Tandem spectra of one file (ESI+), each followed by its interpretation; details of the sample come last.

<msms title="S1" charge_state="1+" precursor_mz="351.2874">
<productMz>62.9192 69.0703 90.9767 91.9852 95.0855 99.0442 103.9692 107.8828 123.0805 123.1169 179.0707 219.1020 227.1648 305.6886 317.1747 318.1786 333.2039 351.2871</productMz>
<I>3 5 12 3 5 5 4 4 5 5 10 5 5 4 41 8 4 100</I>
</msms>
Low-mass fragments fit 123.1169 C9H15+, 123.0805 C8H11O+, 99.0442 C5H7O2+, 95.0855 C7H11+, 69.0703 C5H9+. Formula: undetermined. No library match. Elutes at 279 s.

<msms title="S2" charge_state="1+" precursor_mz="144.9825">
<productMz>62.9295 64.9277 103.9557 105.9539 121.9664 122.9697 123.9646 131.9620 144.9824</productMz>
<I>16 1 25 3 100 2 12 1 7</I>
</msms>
Likely inorganic or metal-containing ion. Confidence 0.80. Elutes at 285 s.

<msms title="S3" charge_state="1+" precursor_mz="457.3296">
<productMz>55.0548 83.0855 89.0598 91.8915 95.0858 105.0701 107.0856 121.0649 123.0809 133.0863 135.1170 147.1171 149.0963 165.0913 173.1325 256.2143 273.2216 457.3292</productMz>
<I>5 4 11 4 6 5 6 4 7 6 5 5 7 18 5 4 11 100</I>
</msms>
Best ion formula, uncertain: C27H46NaO4+. A better scan would help confirm this. Confidence 0.70. Elutes at 283 s.
Ranked candidates for C27H46O4 [M+Na]+: 0.09 Cc1c(C)c2c(c(C)c1O)CCC(C)(CCCC(C)CCCC(C)(O)CCC(C)O)O2 (in silico) | 0.04 Cc1cc(O)cc2c1OC(C)(CCCC(C)CCCC(C)CCCC(CO)CO)CC2 | 0.87 something else

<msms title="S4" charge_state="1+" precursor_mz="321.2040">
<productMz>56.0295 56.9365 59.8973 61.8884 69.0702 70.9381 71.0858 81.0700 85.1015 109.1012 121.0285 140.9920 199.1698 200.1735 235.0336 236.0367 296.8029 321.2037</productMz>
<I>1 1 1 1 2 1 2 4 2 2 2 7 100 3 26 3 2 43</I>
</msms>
Best ion formula, uncertain: C17H30NaO4+. This ion alone may not settle the call. Confidence 0.83. Elutes at 295 s.

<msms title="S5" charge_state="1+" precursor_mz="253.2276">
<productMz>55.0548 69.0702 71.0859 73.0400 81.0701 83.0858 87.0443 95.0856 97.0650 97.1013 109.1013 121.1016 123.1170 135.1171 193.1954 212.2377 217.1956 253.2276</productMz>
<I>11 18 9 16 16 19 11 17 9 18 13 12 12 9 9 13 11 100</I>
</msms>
The ion is C15H29N2O+. A better scan would help confirm this. Confidence 0.94. Elutes at 300 s.

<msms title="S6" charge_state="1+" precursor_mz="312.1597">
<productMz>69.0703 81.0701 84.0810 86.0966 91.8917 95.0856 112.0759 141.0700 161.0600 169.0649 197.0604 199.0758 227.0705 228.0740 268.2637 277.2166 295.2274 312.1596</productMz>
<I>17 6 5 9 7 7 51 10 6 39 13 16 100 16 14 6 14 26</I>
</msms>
Tentatively Piperettine, O=C(C=CC=CC=Cc1ccc2c(c1)OCO2)N1CCCCC1 (C19H21NO3, [M+H]+). Class: Benzodioxoles. Confidence 0.55. Elutes at 301 s.
Ranked candidates for C19H21NO3 [M+H]+: 0.55 Piperettine, O=C(C=CC=CC=Cc1ccc2c(c1)OCO2)N1CCCCC1 | 0.45 something else

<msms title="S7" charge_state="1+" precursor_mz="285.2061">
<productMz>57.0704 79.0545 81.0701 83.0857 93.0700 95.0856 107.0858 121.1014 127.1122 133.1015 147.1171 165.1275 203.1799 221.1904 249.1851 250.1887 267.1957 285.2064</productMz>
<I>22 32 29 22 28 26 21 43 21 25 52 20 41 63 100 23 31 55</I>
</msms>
Losses from the precursor: H2O to 267.1957, 2 H2O to 249.1851, CH2O2 + H2O to 221.1904. The ion is C16H29O4+. Confidence 1.00. Elutes at 292 s.

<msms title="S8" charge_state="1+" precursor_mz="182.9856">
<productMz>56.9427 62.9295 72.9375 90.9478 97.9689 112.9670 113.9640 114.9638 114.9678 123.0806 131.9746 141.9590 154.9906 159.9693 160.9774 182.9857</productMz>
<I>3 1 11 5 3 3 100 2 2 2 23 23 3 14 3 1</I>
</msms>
Likely inorganic or metal-containing ion. Confidence 0.80. Elutes at 305 s.

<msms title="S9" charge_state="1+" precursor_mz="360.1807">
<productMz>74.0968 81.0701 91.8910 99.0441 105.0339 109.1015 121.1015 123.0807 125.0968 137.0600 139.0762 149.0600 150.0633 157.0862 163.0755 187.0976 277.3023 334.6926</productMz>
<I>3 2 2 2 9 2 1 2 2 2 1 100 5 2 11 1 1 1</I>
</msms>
Best ion formula, uncertain: C20H26NO5+. Confidence 0.53. Elutes at 303 s.

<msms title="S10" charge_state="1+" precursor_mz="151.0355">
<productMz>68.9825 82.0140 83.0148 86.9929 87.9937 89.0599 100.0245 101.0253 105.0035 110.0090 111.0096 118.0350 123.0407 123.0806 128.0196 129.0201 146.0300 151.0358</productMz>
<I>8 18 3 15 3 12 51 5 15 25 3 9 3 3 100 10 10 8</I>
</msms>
Likely magnesium adduct ion: MgC5H7N2O2+. Confidence 0.79. Elutes at 295 s.

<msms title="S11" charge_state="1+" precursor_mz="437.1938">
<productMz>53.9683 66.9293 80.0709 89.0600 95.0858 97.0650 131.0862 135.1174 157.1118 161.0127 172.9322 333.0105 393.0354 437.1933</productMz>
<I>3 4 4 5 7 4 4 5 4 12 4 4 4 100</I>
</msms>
Assigned ions: 135.1174 C10H15+, 97.0650 C6H9O+, 95.0858 C7H11+. Best ion formula, uncertain: C24H30NaO6+. Elutes at 291 s.

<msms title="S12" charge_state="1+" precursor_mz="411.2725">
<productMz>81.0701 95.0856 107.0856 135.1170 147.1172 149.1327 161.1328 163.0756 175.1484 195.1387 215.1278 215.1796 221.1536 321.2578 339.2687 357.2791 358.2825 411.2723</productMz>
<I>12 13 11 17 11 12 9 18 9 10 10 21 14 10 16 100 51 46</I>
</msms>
Low-mass fragments fit 161.1328 C12H17+, 149.1327 C11H17+, 147.1172 C11H15+, 135.1170 C10H15+, 107.0856 C8H11+, 95.0856 C7H11+, 81.0701 C6H9+. Formula: undetermined. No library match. Elutes at 297 s.

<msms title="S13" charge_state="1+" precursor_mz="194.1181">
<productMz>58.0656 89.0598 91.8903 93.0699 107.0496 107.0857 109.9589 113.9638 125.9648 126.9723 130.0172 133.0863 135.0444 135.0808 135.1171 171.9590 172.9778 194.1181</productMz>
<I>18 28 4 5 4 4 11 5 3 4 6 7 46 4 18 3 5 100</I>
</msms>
Losses from the precursor: C3H9N to 135.0444. Best ion formula, uncertain: C11H16NO2+. Confidence 0.80. Elutes at 291 s.
Ranked candidates: 0.30 (3-carboxyphenyl)methyl-trimethylazanium, C[N+](C)(C)Cc1cccc(C(=O)O)c1 as [M]+ | 0.17 (4-carboxyphenyl)methyl-trimethylazanium, C[N+](C)(C)Cc1ccc(C(=O)O)cc1 as [M]+ | 0.07 1,3-Benzodioxolylbutanamine, CCC(N)Cc1ccc2c(c1)OCO2 as [M+H]+ | 0.46 something else

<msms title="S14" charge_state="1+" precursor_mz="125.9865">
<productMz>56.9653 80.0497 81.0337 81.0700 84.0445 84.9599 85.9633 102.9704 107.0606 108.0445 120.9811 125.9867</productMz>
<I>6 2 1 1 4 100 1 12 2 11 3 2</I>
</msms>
Likely calcium adduct ion: CaC3H4NO2+. Confidence 0.65. Elutes at 306 s.

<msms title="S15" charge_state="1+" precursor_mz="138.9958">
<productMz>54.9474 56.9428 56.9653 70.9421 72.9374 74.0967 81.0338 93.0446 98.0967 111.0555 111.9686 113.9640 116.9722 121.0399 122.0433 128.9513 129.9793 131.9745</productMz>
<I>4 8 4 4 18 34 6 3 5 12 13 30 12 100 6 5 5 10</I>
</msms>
Likely inorganic or metal-containing ion. Confidence 0.80. Elutes at 307 s.

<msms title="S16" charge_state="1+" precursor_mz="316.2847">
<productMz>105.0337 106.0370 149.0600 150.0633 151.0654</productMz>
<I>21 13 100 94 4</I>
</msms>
The ion is C18H38NO3+. A better scan would help confirm this. Elutes at 302 s.

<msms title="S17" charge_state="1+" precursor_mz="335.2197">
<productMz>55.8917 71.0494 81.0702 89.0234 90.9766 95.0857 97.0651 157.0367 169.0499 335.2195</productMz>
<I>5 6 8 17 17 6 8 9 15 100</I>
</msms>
Best ion formula, uncertain: C18H32NaO4+. A better scan would help confirm this. Elutes at 296 s.

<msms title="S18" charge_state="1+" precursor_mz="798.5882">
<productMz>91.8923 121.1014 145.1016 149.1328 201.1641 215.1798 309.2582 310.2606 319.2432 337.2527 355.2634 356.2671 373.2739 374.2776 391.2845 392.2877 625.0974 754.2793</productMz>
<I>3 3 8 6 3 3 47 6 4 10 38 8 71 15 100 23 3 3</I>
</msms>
Tentatively 12-Ketolithocholic acid, CC(CCC(=O)O)C1CCC2C3CCC4CC(O)CCC4(C)C3CC(=O)C12C or a related isomer (C24H38O4, [2M+NH4]+). Class: Steroids and steroid derivatives. This ion alone may not settle the call. Confidence 0.70. Elutes at 282 s.

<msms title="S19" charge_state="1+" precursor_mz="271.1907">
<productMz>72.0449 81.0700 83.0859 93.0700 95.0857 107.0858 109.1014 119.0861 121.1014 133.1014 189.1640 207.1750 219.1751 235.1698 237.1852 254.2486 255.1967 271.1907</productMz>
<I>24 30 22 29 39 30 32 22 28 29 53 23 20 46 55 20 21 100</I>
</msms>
Losses from the precursor: 2 H2O to 235.1698, CH2O2 + H2O to 207.1750. The ion is C15H27O4+. Confidence 0.99. Elutes at 276 s.

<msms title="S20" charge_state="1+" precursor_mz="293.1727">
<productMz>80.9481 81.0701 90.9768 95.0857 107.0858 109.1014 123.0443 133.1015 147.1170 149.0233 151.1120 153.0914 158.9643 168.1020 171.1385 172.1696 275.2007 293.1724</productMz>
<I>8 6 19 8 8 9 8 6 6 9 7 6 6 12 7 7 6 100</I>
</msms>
The ion is C15H26NaO4+. This ion alone may not settle the call. Confidence 0.97. Elutes at 276 s.

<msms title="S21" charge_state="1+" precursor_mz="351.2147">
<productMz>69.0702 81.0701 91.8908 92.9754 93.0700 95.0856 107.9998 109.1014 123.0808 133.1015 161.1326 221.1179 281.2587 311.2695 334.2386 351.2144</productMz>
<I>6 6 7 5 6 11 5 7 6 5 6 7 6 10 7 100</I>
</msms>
Best ion formula, uncertain: C18H32NaO5+. This ion alone may not settle the call. Confidence 0.60. Elutes at 292 s.

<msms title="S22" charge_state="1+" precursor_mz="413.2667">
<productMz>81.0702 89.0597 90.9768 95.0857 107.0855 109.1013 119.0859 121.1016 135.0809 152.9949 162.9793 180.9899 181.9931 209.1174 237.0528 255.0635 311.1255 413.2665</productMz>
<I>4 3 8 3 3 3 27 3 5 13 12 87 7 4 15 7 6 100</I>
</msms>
Best ion formula, uncertain: C24H38NaO4+. A better scan would help confirm this. Elutes at 287 s.

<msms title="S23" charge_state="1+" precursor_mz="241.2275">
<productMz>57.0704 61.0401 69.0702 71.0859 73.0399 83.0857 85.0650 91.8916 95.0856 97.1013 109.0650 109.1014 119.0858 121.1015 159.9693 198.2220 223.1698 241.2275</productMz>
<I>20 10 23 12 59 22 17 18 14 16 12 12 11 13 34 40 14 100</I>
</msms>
Losses from the precursor: HNCO to 198.2220. C14H29N2O+; most likely C14H28N2O as [M+H]+. No structure assigned. Confidence 0.71. Elutes at 280 s.

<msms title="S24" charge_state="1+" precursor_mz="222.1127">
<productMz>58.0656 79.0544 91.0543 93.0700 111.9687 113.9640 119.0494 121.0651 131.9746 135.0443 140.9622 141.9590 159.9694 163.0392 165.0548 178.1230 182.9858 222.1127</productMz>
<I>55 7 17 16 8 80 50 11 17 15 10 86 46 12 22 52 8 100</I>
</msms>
Losses from the precursor: CO2 to 178.1230, C3H9N to 163.0392, C5H7NO3 to 93.0700. Best ion formula, uncertain: C12H16NO3+. Confidence 0.85. Elutes at 296 s.

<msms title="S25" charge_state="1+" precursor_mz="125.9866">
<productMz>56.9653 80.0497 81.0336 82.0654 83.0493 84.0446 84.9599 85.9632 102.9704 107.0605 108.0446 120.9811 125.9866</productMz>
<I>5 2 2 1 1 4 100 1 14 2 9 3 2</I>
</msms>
Likely calcium adduct ion: CaC3H4NO2+. Confidence 0.65. Elutes at 276 s.

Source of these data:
Species: Homo sapiens
MS platform: Q Exactive
Study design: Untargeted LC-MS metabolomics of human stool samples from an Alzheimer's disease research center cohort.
Material: stool
Data set: U19 Stanford ADRC Samples
Keywords: metabolomics, stool samples
Accession: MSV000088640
